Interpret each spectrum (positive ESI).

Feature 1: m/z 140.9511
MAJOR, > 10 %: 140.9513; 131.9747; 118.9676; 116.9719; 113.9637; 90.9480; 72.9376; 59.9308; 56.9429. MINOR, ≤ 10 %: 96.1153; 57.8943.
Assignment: Likely inorganic or metal-containing ion. Confidence 0.80. The spectrum may be mixed. Eluted at 1093 s. Collision energy 30.

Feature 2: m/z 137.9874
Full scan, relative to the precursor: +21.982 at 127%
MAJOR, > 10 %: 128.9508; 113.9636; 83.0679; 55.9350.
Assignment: Likely inorganic or metal-containing ion. Confidence 0.65. Eluted at 1091 s. Collision energy 30.

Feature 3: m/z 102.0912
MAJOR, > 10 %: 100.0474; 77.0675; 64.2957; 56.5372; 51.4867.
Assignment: Best ion formula, uncertain: C5H12NO+. A better scan would help confirm this. Some main peaks are unassigned, so the spectrum may be mixed. The spectrum may be mixed. Eluted at 1096 s. Collision energy 30.

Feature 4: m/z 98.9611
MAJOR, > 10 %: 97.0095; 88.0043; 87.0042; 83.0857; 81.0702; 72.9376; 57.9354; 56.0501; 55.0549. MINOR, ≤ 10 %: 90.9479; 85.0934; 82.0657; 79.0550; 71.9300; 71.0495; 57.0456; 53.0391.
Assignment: No formula scored well. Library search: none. The spectrum may be mixed. Eluted at 1094 s. Collision energy 30.

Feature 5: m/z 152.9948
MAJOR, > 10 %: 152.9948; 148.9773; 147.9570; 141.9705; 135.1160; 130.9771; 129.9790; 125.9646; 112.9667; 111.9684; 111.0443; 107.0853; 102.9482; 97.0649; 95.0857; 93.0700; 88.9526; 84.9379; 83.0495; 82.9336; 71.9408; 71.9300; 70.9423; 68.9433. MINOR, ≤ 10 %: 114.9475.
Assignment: Likely inorganic or metal-containing ion. Confidence 0.80. Eluted at 1091 s. Collision energy 30.

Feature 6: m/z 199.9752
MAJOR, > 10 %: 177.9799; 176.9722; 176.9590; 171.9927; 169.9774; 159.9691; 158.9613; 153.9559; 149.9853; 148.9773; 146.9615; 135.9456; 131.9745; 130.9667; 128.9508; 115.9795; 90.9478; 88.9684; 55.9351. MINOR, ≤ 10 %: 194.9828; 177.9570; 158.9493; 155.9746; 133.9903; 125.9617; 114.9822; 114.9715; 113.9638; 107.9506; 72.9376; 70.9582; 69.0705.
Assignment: Likely inorganic or metal-containing ion. Confidence 0.80. The spectrum may be mixed. Eluted at 1095 s. Collision energy 30.

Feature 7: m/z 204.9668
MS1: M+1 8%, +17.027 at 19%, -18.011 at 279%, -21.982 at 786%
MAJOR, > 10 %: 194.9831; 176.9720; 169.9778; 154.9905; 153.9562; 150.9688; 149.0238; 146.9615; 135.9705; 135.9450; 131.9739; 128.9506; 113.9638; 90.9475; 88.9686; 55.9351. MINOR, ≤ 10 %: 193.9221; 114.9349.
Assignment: Likely inorganic or metal-containing ion. Confidence 0.80. Eluted at 1095 s. Collision energy 30.

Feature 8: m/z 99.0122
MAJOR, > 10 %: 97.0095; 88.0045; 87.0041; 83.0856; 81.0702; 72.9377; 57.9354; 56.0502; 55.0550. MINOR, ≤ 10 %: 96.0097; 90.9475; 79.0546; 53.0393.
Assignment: No formula scored well. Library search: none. The spectrum may be mixed. Eluted at 1091 s. Collision energy 30.

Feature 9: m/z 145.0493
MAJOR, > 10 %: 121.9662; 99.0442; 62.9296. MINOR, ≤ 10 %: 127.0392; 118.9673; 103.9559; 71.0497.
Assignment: Composition C6H9O4+; not identified further. Some main peaks are unassigned, so the spectrum may be mixed. The spectrum may be mixed. Eluted at 1093 s. Collision energy 30.

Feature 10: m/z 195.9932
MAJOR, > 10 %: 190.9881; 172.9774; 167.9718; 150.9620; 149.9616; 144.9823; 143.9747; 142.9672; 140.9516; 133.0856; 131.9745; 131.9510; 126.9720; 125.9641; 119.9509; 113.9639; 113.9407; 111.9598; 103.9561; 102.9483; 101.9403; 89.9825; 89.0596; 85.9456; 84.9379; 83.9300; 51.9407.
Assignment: Likely inorganic or metal-containing ion. Confidence 0.80. Eluted at 1092 s. Collision energy 30.

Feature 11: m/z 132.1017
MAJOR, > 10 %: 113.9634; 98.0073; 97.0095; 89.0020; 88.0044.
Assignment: Best ion formula, uncertain: C6H14NO2+. Some main peaks are unassigned, so the spectrum may be mixed. The spectrum may be mixed. Eluted at 1092 s. Collision energy 30.

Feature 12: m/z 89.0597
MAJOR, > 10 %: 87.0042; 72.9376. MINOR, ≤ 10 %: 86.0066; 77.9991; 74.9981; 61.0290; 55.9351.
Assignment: C4H9O2+; most likely C4H8O2 as [M+H]+. No structure assigned. Some main peaks are unassigned, so the spectrum may be mixed. The spectrum may be mixed. Eluted at 1094 s. Collision energy 30.

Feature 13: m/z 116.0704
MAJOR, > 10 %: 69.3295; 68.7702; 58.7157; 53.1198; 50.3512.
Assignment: Best ion formula, uncertain: C5H10NO2+. A better scan would help confirm this. Some main peaks are unassigned, so the spectrum may be mixed. The spectrum may be mixed. Eluted at 1093 s. Collision energy 30.

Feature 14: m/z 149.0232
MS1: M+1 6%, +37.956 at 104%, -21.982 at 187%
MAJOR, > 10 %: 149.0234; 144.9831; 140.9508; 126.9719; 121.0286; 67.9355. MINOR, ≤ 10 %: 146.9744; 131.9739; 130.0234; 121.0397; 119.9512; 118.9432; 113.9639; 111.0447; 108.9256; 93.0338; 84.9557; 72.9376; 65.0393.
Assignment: Composition C8H5O3+; not identified further. Possibly formed in the source. Eluted at 1093 s. Collision energy 30.

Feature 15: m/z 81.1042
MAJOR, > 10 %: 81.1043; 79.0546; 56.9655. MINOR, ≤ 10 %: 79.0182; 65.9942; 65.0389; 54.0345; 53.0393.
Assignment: No formula scored well. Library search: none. The spectrum may be mixed. Eluted at 1095 s. Collision energy 30.

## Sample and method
Acquired on: Thermo Scientific Q Exactive Plus
